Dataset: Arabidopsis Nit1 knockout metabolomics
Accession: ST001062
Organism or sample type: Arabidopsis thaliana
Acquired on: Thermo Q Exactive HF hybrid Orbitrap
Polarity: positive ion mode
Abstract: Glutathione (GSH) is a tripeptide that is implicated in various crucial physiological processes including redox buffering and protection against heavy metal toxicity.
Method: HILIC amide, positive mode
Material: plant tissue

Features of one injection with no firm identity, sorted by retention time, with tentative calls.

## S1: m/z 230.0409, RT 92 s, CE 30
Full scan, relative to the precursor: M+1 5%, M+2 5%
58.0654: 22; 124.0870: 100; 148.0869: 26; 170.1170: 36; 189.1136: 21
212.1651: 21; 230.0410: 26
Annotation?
Small ions: 58.0654 C3H8N+. No formula scored well. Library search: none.

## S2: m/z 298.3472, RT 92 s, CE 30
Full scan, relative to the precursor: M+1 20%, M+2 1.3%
74.0965: 5 [C4H12N+]; 74.5834: 1; 216.8757: 2; 298.3470: 100 [precursor]
Annotation?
Composition C20H44N+; not identified further. Likely class: Organonitrogen compounds. This scan alone may not settle the call.

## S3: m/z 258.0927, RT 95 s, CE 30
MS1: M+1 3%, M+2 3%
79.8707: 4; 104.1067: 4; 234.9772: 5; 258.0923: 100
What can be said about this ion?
Composition C10H21KNO2S+; not identified further. Another ion of the same compound would help confirm this.

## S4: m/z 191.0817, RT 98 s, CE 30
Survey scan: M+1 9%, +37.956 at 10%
146.0602: 100 [C9H8NO+]; 174.0551: 23 [C10H8NO2+]; 191.0813: 7 [precursor]
Identity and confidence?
Composition C10H11N2O2+; not identified further. Likely class: Indoles and derivatives.

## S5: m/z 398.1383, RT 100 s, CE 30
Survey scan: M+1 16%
85.0286: 9 [C4H5O2+]; 128.0493: 4 [C9H6N+]; 146.0600: 31 [C9H8NO+]; 161.0294: 4; 185.0712: 22 [C11H9N2O+]
187.0325: 73 [C10H7N2S+]; 188.0404: 52 [C10H8N2S+•]; 189.0484: 4; 217.1399: 4; 219.0588: 100 [C11H11N2OS+]
Identity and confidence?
Ion C17H24N3O6S+, likely [M+NH4]+ of C17H20N2O6S; structure open.

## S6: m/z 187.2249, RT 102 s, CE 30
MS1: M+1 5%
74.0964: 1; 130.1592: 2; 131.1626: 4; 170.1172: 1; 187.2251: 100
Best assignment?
Composition C12H28N+; not identified further. What was isolated is the M+1 isotope of that ion.

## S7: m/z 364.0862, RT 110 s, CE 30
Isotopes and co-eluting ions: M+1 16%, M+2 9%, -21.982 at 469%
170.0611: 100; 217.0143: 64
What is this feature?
Tentative formulas, best first: C12H23NNaO6S2+ 0.24. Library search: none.

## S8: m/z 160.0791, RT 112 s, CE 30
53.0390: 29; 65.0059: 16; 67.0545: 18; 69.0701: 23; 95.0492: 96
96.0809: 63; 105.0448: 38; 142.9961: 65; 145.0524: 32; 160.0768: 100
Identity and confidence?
Small ions: 96.0809 C6H10N+, 69.0701 C5H9+, 67.0545 C5H7+, 53.0390 C4H5+. No formula scored well. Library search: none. The spectrum may be mixed.

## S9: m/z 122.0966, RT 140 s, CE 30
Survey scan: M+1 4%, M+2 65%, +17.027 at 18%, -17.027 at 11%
79.0544: 2 [C6H7+]; 107.0731: 1 [C7H9N+•]; 122.0966: 100 [precursor]
Annotation?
Ion C8H12N+, likely [M+H]+ of C8H11N; structure open. This scan alone may not settle the call.
Structure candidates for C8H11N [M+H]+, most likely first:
- 37% 2,4,6-Trimethylpyridine, Cc1cc(C)nc(C)c1
- 3% 2,6-Xylidine, Cc1cccc(C)c1N
- 60% other

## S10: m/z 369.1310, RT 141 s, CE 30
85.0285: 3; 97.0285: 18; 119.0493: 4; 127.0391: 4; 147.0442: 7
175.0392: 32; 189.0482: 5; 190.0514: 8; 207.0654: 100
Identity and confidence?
Ion C16H22N3O5S+, likely [M+NH4]+ of C16H18N2O5S; structure open. What was isolated is the M+1 isotope of that ion. The spectrum may be mixed.

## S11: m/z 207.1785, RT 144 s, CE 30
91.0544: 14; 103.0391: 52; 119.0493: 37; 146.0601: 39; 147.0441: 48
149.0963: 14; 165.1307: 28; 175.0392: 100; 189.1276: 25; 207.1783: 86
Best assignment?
No formula scored well. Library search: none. The spectrum may be mixed.

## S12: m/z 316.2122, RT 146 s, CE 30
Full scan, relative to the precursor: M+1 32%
62.0603: 6 [C2H8NO+]; 81.0699: 5 [C6H9+]; 85.0285: 21 [C4H5O2+]; 97.0285: 5 [C5H5O2+]; 102.0914: 100 [C5H12NO+]
123.1169: 24 [C9H15+]; 127.0393: 5 [C6H7O3+]; 145.0495: 14 [C6H9O4+]; 180.0864: 5 [C6H14NO5+]; 316.2119: 82 [precursor]
Best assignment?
Ion C16H30NO5+, likely [M+H]+ of C16H29NO5; structure open.
Structure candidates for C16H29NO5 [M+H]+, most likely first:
- 5% CC1(C)CC(OC(=O)CCCC(=O)O)CC(C)(C)N1CCO (in silico)
- 3% COC(=O)CCC(=O)OCCN1C(C)(C)CC(O)CC1(C)C
- 3% COC(=O)CCC(=O)OC1CC(C)(C)N(CCO)C(C)(C)C1 (in silico)
- 89% other

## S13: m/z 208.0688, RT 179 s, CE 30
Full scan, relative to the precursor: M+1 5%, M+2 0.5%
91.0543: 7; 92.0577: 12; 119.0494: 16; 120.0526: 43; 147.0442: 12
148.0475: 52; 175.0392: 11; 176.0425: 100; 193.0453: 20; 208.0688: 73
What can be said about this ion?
Composition C11H11O4+; not identified further. What was isolated is the M+1 isotope of that ion.

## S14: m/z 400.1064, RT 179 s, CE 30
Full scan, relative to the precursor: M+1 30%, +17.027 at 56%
145.0526: 6; 146.0602: 3; 162.0552: 3; 164.0166: 9 [C8H6NOS+]; 176.0708: 100 [C10H10NO2+]
204.0657: 29 [C11H10NO3+]; 222.0763: 9 [C11H12NO4+]; 238.0532: 6 [C11H12NO3S+]
Identity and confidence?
Best ion formula, uncertain: C17H22NO8S+.

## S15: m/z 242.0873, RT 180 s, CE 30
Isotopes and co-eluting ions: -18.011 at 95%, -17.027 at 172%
101.0236: 7 [C4H5O3+]; 115.0389: 17 [C5H7O3+]; 129.0186: 17 [C5H5O4+]; 143.0342: 14 [C6H7O4+]; 157.0133: 15 [C6H5O5+]
161.0443: 27 [C6H9O5+]; 175.0392: 29; 189.0396: 76 [C7H9O6+]; 207.0657: 100; 225.0767: 11
Which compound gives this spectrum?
Ion C7H16NO8+, likely [M+NH4]+ of C7H12O8; structure open.
Structure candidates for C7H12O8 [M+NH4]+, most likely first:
- 8% 2,3,4-trihydroxy-5-methoxyhexanedioic acid, COC(C(=O)O)C(O)C(O)C(O)C(=O)O (in silico)
- 7% 2,3,5-trihydroxy-4-methoxyhexanedioic acid, COC(C(O)C(=O)O)C(O)C(O)C(=O)O
- 5% 3,4,5,6-tetrahydroxy-3-methoxyoxane-2-carboxylic acid, COC1(O)C(C(=O)O)OC(O)C(O)C1O
- 80% other

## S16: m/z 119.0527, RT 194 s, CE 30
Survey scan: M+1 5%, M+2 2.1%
55.0546: 60 [C4H7+]; 65.0058: 9 [CH5OS+]; 91.0214: 3 [C3H7OS+]; 91.0544: 20; 119.0527: 100 [precursor]
Best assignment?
Ion C5H11OS+, likely [M+H]+ of C5H10OS; structure open.

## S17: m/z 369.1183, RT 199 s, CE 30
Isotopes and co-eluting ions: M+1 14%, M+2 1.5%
69.0336: 9 [C4H5O+]; 119.0492: 5 [C8H7O+]; 127.0391: 6 [C6H7O3+]; 147.0442: 7 [C9H7O2+]; 175.0390: 38 [C10H7O3+]
207.0653: 100 [C11H11O4+]
Annotation?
[M+H-H2O]+ of C17H22O10; a weak lead is Sinapoylhexoside, COc1cc(C=CC(=O)OC2OC(CO)C(O)C(O)C2O)cc(OC)c1O or something close to it. Likely class: Cinnamic acids and derivatives.
Structure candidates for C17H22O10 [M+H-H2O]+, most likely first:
- 28% Sinapoylhexoside, COc1cc(C=CC(=O)OC2OC(CO)C(O)C(O)C2O)cc(OC)c1O
- 7% COc1cc(C=CC(=O)OC(C=O)C(O)C(O)C(O)CO)cc(OC)c1O
- 3% COc1cc(C=CC(=O)OC2C(O)OC(CO)C(O)C2O)cc(OC)c1O (in silico)
- 62% other

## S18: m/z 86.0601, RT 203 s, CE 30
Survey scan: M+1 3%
58.0654: 2 [C3H8N+]; 69.0336: 1 [C4H5O+]; 86.0601: 100 [precursor]
Which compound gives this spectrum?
Ion C4H8NO+, likely [M+H]+ of C4H7NO; structure open.
Structure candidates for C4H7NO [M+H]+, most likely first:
- 17% 2-Pyrrolidinone, OC1=NCCC1
- 7% Methacrylamide, C=C(C)C(N)=O
- 5% 3-ethylaziridin-2-one, CCC1NC1=O
- 4% 3-iminobutan-2-one, CC(=N)C(C)=O
- 67% other

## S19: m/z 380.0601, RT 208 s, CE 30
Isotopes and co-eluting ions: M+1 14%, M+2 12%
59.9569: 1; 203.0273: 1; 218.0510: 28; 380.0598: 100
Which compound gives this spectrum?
Composition C12H23KNO6S2+; not identified further. Another ion of the same compound would help confirm this.

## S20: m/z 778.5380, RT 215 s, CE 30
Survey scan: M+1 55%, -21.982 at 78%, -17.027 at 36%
86.0965: 8 [C5H12N+]; 184.0735: 100; 778.5392: 5 [precursor]
Which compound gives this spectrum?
Best ion formula, uncertain: C42H78NNaO8P+. Likely class: Glycerophospholipids. Another ion of the same compound would help confirm this.

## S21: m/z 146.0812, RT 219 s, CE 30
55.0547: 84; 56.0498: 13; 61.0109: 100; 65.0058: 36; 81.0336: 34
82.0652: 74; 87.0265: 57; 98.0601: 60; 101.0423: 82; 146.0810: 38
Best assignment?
Composition C6H12NO3+; not identified further. The spectrum may be mixed.

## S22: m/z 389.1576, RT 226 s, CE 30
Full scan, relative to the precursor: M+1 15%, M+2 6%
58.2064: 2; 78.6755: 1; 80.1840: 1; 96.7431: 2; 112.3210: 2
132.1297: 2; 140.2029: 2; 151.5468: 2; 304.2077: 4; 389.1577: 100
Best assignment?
Composition C16H30KO8+; not identified further. Another ion of the same compound would help confirm this.

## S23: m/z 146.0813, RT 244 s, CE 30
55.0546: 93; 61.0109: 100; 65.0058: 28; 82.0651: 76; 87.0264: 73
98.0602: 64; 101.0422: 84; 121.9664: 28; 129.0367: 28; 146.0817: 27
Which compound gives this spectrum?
Composition C6H12NO3+; not identified further. The spectrum may be mixed.

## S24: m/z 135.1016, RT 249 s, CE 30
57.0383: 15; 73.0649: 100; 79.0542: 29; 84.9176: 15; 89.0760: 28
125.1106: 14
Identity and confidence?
Composition C6H15O3+; not identified further. May be an in-source fragment.

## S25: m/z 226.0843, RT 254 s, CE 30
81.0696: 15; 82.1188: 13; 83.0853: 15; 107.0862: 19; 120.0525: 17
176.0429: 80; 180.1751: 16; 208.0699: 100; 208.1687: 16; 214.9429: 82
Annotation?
Composition C9H17KNO3+; not identified further. Another ion of the same compound would help confirm this.

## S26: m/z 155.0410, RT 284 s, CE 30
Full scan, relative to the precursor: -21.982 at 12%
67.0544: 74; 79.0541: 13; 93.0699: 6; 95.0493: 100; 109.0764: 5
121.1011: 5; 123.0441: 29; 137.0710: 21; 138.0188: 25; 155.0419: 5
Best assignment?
Small ions: 95.0493 C6H7O+, 93.0699 C7H9+, 79.0541 C6H7+. No formula scored well. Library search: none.

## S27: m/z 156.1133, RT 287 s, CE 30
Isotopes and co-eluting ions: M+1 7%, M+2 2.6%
83.0856: 5 [C6H11+]; 84.0809: 15 [C5H10N+]; 96.0526: 4; 111.0918: 100 [C6H11N2+]; 112.0758: 6 [C6H10NO+]
156.1136: 19 [precursor]
What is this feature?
Ion C7H14N3O+, likely [M+H]+ of C7H13N3O; structure open.

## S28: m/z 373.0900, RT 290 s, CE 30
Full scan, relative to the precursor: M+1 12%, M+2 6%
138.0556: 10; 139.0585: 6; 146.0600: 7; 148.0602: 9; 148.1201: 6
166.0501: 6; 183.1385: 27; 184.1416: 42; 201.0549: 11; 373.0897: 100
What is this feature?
Composition C14H22KO9+; not identified further. Another ion of the same compound would help confirm this.

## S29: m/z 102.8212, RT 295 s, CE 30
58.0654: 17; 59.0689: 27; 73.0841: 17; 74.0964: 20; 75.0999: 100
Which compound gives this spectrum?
No formula scored well. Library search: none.

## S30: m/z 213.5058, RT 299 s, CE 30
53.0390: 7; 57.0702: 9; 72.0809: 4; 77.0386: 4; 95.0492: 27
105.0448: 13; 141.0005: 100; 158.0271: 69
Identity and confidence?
No formula scored well. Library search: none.

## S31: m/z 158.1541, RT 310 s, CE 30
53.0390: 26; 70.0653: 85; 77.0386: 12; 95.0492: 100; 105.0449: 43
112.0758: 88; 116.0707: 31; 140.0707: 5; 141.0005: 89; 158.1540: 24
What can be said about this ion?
Best ion formula, uncertain: C9H20NO+. Much of the strong signal is not assigned to this ion. The spectrum may be mixed.

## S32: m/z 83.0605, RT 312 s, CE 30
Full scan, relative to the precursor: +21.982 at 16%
55.0545: 2; 56.0498: 7 [C3H6N+]; 83.0605: 100 [precursor]
Which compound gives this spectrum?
Composition C4H7N2+; not identified further. May be an in-source fragment.

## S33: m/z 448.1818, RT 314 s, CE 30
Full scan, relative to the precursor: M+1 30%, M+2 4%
145.0287: 9 [C9H5O2+]; 177.0548: 100 [C10H9O3+]; 195.0653: 39 [C10H11O4+]; 219.0648: 3; 251.0915: 22 [C13H15O5+]
269.1021: 32 [C13H17O6+]
Identity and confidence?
[M+NH4]+ of C19H26O11; a weak lead is COc1cc(C=CC(=O)OCC(CO)OC2OC(CO)C(O)C(O)C2O)ccc1O or something close to it.

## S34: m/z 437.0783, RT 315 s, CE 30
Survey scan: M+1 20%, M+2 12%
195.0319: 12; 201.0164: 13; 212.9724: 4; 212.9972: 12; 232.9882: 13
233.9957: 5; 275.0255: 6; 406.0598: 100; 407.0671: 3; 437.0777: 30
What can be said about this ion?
Tentative formulas, best first: C20H18N2NaO6S+ 0.16. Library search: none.
